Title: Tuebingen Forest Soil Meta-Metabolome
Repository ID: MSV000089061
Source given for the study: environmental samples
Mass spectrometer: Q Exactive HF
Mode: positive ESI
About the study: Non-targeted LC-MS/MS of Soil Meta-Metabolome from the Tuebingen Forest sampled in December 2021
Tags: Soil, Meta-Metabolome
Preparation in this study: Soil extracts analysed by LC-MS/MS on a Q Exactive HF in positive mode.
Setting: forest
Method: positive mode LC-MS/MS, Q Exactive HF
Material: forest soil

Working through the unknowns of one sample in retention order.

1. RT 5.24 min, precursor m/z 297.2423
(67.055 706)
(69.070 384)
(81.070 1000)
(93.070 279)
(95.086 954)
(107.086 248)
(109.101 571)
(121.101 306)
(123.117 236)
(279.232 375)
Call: A weak lead: FA 18:1;O2, C18H34O4, [M+H-H2O]+.
Annotated peaks: 67.055: C5H7+; 69.070: C5H9+; 81.070: C6H9+; 93.070: C7H9+; 95.086: C7H11+; 107.086: C8H11+; 109.101: C8H13+; 279.232: C18H31O2+ (loss of H2O)

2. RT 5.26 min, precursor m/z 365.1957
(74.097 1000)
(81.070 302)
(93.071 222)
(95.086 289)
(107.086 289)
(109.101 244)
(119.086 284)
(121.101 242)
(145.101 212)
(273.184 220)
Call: Likely formula C20H28O6 ([M+H]+, ion C20H29O6+).
Annotated peaks: 81.070: C6H9+; 93.071: C7H9+; 95.086: C7H11+; 107.086: C8H11+; 109.101: C8H13+; 119.086: C9H11+

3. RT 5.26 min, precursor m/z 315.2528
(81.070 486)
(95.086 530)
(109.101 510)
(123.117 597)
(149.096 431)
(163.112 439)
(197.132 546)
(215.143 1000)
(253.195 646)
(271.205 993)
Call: Likely formula C18H34O4 ([M+H]+, ion C18H35O4+).
Annotated peaks: 81.070: C6H9+; 95.086: C7H11+; 109.101: C8H13+; 149.096: C10H13O+; 163.112: C11H15O+

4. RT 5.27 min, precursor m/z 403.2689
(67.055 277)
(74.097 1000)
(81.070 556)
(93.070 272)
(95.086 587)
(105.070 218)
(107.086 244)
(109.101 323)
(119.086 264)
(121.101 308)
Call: Tentative composition C21H39O7+.
Annotated peaks: 67.055: C5H7+; 81.070: C6H9+; 93.070: C7H9+; 95.086: C7H11+; 105.070: C8H9+; 107.086: C8H11+; 109.101: C8H13+; 119.086: C9H11+

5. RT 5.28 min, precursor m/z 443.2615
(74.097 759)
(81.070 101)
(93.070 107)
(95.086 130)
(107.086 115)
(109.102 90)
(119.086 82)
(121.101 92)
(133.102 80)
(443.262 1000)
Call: Low-mass fragments fit 119.086 C9H11+, 109.102 C8H13+, 107.086 C8H11+, 95.086 C7H11+, 93.070 C7H9+. No confident formula. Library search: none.

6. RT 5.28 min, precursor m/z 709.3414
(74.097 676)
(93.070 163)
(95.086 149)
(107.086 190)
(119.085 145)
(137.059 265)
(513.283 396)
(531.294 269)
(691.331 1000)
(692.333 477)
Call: Tentative composition C34H54NaO14+. Another ion of the same compound would help confirm this.
Annotated peaks: 93.070: C7H9+; 95.086: C7H11+; 107.086: C8H11+; 119.085: C9H11+; 137.059: C8H9O2+; 513.283: C28H42NaO7+; 691.331: C34H52NaO13+ (loss of H2O)

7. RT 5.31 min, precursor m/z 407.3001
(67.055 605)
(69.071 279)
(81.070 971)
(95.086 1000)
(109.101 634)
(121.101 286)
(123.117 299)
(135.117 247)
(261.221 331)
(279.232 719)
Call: A weak lead: MG 18:0;O3, C21H42O7, [M+H]+.
Annotated peaks: 67.055: C5H7+; 69.071: C5H9+; 81.070: C6H9+; 95.086: C7H11+; 109.101: C8H13+; 261.221: C18H29O+; 279.232: C18H31O2+

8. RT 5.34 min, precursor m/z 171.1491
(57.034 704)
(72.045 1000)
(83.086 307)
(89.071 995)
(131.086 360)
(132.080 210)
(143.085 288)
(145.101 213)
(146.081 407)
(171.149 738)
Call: Likely formula C9H18N2O ([M+H]+, ion C9H19N2O+).
Annotated peaks: 57.034: C3H5O+; 72.045: C3H6NO+ (loss of C6H13N); 83.086: C6H11+ (loss of C3H8N2O); 89.071: C3H9N2O+ (loss of C6H10); 171.149: precursor

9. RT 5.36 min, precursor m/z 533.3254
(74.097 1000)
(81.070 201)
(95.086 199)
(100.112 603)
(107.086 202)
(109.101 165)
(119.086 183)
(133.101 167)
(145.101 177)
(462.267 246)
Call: Tentative composition C26H49N2O7S+.
Annotated peaks: 74.097: C4H12N+; 81.070: C6H9+; 95.086: C7H11+; 100.112: C6H14N+; 107.086: C8H11+; 109.101: C8H13+; 119.086: C9H11+; 462.267: C26H40NO4S+ (loss of H9NO3)

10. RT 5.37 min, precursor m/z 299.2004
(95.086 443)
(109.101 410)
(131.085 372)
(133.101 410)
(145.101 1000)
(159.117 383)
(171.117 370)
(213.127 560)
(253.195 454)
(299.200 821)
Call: Mass differences fit CH2O2 to 253.195. Low-mass fragments fit 171.117 C13H15+, 109.101 C8H13+, 95.086 C7H11+. No confident formula. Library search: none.

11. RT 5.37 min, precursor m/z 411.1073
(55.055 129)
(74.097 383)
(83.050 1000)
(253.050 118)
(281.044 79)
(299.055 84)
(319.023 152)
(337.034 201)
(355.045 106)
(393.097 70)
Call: Tentative composition C22H19O8+.
Annotated peaks: 55.055: C4H7+; 83.050: C5H7O+; 253.050: C15H9O4+; 281.044: C16H9O5+; 299.055: C16H11O6+; 355.045: C18H11O8+ (loss of C4H8); 393.097: C22H17O7+ (loss of H2O)

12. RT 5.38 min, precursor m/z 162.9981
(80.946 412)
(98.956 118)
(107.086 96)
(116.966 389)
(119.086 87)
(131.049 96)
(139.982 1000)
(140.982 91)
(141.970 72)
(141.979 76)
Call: Likely inorganic or metal-containing ion.

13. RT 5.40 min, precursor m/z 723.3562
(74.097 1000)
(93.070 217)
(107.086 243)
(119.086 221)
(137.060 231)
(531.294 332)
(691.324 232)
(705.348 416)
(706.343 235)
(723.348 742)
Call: Mass differences fit H2O to 705.348. Low-mass fragments fit 137.060 C8H9O2+, 119.086 C9H11+, 107.086 C8H11+, 93.070 C7H9+. No confident formula. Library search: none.

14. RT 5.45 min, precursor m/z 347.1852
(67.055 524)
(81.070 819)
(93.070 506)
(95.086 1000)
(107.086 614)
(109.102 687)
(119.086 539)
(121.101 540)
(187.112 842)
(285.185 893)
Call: Low-mass fragments fit 119.086 C9H11+, 109.102 C8H13+, 107.086 C8H11+, 95.086 C7H11+, 93.070 C7H9+. No confident formula. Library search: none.

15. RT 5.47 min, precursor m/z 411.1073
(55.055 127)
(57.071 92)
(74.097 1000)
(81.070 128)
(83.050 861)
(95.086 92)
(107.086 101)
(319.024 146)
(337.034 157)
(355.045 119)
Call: Tentative composition C22H19O8+.
Annotated peaks: 55.055: C4H7+; 57.071: C4H9+; 81.070: C6H9+; 83.050: C5H7O+; 95.086: C7H11+; 107.086: C8H11+; 355.045: C18H11O8+ (loss of C4H8)

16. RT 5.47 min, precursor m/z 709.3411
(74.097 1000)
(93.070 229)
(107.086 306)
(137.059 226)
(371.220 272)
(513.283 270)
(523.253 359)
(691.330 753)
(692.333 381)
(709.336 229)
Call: Low-mass fragments fit 107.086 C8H11+, 93.070 C7H9+. No confident formula. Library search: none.

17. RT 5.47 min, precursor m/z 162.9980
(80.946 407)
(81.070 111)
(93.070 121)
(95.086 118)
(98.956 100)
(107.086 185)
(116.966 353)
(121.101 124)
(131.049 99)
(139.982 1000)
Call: Likely inorganic or metal-containing ion. This scan alone may not settle the call.

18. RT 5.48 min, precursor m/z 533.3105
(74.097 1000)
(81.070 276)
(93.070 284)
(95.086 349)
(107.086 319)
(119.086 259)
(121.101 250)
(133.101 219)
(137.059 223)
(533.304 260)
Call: Tentative composition C30H45O8+.
Annotated peaks: 81.070: C6H9+; 93.070: C7H9+; 95.086: C7H11+; 107.086: C8H11+; 119.086: C9H11+; 137.059: C8H9O2+

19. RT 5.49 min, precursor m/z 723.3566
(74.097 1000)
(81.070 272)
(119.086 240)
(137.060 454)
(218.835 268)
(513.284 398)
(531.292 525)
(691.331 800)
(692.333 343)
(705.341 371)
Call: Mass differences fit CH4O to 691.331. Low-mass fragments fit 137.060 C8H9O2+, 119.086 C9H11+. No confident formula. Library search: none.

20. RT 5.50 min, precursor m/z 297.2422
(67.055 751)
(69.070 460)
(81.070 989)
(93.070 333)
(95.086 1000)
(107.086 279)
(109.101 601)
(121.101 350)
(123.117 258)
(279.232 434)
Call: A weak lead: FA 18:1;O2, C18H34O4, [M+H-H2O]+.
Annotated peaks: 67.055: C5H7+; 69.070: C5H9+; 81.070: C6H9+; 93.070: C7H9+; 95.086: C7H11+; 107.086: C8H11+; 109.101: C8H13+; 279.232: C18H31O2+ (loss of H2O)

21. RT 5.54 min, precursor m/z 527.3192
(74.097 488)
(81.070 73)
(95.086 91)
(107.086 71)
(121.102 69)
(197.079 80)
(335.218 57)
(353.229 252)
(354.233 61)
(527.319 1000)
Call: Low-mass fragments fit 107.086 C8H11+, 95.086 C7H11+, 81.070 C6H9+. No confident formula. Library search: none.

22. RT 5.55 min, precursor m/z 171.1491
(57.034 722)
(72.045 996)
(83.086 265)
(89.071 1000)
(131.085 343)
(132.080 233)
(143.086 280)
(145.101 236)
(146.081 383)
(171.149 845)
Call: Likely formula C9H18N2O ([M+H]+, ion C9H19N2O+).
Annotated peaks: 57.034: C3H5O+; 72.045: C3H6NO+ (loss of C6H13N); 83.086: C6H11+ (loss of C3H8N2O); 89.071: C3H9N2O+ (loss of C6H10); 171.149: precursor

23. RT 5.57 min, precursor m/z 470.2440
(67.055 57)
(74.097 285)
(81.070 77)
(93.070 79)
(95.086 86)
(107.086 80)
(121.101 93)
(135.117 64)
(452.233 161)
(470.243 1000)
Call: Low-mass fragments fit 107.086 C8H11+, 95.086 C7H11+, 93.070 C7H9+. No confident formula. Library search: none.

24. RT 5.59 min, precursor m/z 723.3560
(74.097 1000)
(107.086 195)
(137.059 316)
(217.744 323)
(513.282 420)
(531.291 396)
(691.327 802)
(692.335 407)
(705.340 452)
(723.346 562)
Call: Low-mass fragments fit 107.086 C8H11+, 74.097 C4H12N+. No confident formula. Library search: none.

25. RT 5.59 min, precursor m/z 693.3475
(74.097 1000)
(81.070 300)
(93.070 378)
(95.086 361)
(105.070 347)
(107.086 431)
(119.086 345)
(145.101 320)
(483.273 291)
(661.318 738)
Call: Low-mass fragments fit 119.086 C9H11+, 107.086 C8H11+, 105.070 C8H9+, 95.086 C7H11+, 93.070 C7H9+, 81.070 C6H9+. No confident formula. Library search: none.

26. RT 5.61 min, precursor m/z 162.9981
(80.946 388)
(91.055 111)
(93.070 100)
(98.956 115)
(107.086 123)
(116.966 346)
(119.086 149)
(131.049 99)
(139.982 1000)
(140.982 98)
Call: Likely inorganic or metal-containing ion. This scan alone may not settle the call.

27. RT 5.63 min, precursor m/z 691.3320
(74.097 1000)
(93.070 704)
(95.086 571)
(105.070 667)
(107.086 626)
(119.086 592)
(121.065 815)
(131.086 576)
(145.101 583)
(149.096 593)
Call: Low-mass fragments fit 149.096 C10H13O+, 121.065 C8H9O+, 119.086 C9H11+, 107.086 C8H11+, 105.070 C8H9+, 95.086 C7H11+, 93.070 C7H9+. No confident formula. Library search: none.

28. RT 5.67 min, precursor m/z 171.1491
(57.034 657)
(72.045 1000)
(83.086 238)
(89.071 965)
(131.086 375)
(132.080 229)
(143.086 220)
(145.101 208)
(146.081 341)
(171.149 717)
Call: Likely formula C9H18N2O ([M+H]+, ion C9H19N2O+).
Annotated peaks: 57.034: C3H5O+; 72.045: C3H6NO+ (loss of C6H13N); 83.086: C6H11+ (loss of C3H8N2O); 89.071: C3H9N2O+ (loss of C6H10); 171.149: precursor

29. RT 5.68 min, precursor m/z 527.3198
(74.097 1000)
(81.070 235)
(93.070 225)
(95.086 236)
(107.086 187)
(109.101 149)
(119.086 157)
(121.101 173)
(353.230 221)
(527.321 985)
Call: Low-mass fragments fit 119.086 C9H11+, 109.101 C8H13+, 107.086 C8H11+, 95.086 C7H11+, 93.070 C7H9+. No confident formula. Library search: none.

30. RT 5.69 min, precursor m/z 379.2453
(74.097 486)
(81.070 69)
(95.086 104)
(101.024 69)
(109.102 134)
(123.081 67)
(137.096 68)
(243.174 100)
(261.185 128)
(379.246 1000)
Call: Low-mass fragments fit 137.096 C9H13O+, 123.081 C8H11O+, 109.102 C8H13+, 101.024 C4H5O3+, 95.086 C7H11+. No confident formula. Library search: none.

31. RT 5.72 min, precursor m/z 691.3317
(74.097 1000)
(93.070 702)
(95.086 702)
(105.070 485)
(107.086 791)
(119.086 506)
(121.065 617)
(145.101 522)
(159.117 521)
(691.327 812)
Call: Low-mass fragments fit 121.065 C8H9O+, 119.086 C9H11+, 107.086 C8H11+, 105.070 C8H9+, 95.086 C7H11+, 93.070 C7H9+. No confident formula. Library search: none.

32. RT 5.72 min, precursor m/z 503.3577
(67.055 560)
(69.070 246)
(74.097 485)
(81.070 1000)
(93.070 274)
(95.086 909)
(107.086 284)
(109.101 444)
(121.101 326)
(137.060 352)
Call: Low-mass fragments fit 109.101 C8H13+, 107.086 C8H11+, 95.086 C7H11+, 93.070 C7H9+, 81.070 C6H9+. No confident formula. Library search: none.

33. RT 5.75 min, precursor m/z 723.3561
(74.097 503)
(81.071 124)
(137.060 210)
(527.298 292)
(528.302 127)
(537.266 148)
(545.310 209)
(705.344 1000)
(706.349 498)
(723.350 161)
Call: Low-mass fragments fit 137.060 C8H9O2+. No confident formula. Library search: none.

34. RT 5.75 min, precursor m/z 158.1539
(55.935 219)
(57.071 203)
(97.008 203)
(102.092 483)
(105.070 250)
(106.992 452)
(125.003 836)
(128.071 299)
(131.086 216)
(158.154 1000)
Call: Tentative composition C9H20NO+. Much of the strong signal is not assigned to this ion.
